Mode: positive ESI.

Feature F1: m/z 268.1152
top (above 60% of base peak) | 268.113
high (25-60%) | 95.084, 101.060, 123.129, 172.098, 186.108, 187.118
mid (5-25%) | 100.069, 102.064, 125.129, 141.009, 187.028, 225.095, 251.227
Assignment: Best ion formula, uncertain: C11H19NNaO5+. A better scan would help confirm this. RT 471 s.

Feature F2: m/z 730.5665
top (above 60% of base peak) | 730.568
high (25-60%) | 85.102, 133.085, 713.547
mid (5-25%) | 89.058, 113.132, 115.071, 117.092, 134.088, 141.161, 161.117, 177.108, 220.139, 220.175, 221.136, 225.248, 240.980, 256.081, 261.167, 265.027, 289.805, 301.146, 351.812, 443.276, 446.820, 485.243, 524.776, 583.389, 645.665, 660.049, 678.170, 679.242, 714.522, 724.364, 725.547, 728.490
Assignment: Best ion formula, uncertain: C37H80NO12+. Much of the strong signal is not assigned to this ion. RT 468 s.

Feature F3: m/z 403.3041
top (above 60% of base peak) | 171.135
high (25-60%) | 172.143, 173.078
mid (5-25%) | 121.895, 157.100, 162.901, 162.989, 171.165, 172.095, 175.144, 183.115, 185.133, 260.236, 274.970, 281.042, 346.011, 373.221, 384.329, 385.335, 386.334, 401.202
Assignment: Best ion formula, uncertain: C22H43O6+. A better scan would help confirm this. Much of the strong signal is not assigned to this ion. RT 462 s.

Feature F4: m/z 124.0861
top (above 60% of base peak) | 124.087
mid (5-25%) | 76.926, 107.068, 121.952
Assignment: Best ion formula, uncertain: C6H10N3+. A better scan would help confirm this. RT 462 s.

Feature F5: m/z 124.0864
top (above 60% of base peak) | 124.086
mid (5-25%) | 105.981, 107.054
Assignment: Best ion formula, uncertain: C6H10N3+. A better scan would help confirm this. RT 464 s.

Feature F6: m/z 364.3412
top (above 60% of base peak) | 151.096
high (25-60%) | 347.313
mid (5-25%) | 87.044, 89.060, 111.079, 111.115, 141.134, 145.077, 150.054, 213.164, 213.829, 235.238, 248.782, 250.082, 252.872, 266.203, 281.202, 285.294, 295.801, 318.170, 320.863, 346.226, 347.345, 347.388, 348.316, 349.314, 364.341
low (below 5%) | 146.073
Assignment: Best ion formula, uncertain: C20H46NO4+. A better scan would help confirm this. RT 461 s.

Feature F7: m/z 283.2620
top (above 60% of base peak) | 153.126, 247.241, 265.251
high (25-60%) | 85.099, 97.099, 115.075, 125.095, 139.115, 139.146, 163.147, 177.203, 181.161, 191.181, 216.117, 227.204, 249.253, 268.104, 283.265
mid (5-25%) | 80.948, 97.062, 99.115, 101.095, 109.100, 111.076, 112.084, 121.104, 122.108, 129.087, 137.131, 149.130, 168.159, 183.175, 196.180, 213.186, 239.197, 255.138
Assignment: The ion is C18H35O2+. Much of the strong signal is not assigned to this ion. RT 480 s.

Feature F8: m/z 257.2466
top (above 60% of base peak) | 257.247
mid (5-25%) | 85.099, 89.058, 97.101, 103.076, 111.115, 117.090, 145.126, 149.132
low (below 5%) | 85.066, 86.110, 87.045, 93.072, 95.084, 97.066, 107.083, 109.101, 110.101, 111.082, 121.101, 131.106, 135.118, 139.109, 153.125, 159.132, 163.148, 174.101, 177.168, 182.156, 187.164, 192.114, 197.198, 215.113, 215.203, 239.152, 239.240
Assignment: The ion is C16H33O2+. RT 472 s.

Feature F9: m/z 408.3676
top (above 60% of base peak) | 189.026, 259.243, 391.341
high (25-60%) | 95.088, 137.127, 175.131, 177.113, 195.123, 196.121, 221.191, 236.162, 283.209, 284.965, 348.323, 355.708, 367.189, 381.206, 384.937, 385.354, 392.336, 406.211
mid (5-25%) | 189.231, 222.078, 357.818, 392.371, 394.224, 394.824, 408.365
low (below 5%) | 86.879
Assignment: Best ion formula, uncertain: C22H50NO5+. A better scan would help confirm this. Much of the strong signal is not assigned to this ion. RT 462 s.

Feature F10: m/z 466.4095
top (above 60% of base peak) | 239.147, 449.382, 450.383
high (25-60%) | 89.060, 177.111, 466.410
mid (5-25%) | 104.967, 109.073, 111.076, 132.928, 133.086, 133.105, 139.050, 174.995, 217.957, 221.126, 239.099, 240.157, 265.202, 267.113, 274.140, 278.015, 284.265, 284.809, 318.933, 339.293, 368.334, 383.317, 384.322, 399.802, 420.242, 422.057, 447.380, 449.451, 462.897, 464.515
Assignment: Best ion formula, uncertain: C25H56NO6+. A better scan would help confirm this. RT 480 s.

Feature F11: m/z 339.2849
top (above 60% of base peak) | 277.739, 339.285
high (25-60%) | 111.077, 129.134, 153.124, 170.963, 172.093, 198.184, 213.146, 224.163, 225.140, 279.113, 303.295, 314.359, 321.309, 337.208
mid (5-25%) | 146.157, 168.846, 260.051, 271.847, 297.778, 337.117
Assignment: Best ion formula, uncertain: C19H40NaO3+. Another ion of the same compound would help confirm this. Much of the strong signal is not assigned to this ion. RT 483 s.

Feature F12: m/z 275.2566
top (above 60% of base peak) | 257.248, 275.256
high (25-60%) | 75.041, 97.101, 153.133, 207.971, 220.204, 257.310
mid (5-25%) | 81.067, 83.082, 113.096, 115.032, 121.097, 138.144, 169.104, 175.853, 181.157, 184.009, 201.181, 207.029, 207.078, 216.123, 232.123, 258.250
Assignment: Best ion formula, uncertain: C16H35O3+. A better scan would help confirm this. Much of the strong signal is not assigned to this ion. RT 476 s.

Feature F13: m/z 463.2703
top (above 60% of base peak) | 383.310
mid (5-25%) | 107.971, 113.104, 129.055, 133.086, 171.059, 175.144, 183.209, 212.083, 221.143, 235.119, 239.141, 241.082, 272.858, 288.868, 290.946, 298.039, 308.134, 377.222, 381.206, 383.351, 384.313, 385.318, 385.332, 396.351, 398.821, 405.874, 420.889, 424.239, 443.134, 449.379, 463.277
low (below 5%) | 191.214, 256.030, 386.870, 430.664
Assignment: Best ion formula, uncertain: C21H44NaO7S+. RT 469 s.

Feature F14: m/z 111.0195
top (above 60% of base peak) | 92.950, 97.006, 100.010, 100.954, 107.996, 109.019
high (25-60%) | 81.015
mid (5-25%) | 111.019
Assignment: Best ion formula, uncertain: C2H8O3P+. A better scan would help confirm this. RT 475 s.

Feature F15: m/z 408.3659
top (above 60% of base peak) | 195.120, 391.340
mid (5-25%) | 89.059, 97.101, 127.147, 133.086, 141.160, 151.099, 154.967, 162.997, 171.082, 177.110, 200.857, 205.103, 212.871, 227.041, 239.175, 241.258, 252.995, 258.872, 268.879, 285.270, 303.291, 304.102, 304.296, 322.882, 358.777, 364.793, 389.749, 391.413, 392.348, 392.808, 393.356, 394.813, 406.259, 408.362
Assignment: Best ion formula, uncertain: C22H50NO5+. A better scan would help confirm this. RT 460 s.

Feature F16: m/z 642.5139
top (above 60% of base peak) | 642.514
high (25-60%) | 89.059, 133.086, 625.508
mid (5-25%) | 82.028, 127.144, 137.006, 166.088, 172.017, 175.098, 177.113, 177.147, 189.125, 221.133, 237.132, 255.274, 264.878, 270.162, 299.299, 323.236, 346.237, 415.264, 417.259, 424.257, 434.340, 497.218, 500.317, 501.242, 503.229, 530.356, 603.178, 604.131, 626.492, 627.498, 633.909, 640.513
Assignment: Best ion formula, uncertain: C33H72NO10+. A better scan would help confirm this. RT 470 s.

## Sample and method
Source: Homo sapiens
Instrument: maXis
Treatment: personal products before study
Time: week 0
Method: C18 positive ESI, maXis Q-TOF
Material: skin swab, Foot
Clinical group: healthy
Project: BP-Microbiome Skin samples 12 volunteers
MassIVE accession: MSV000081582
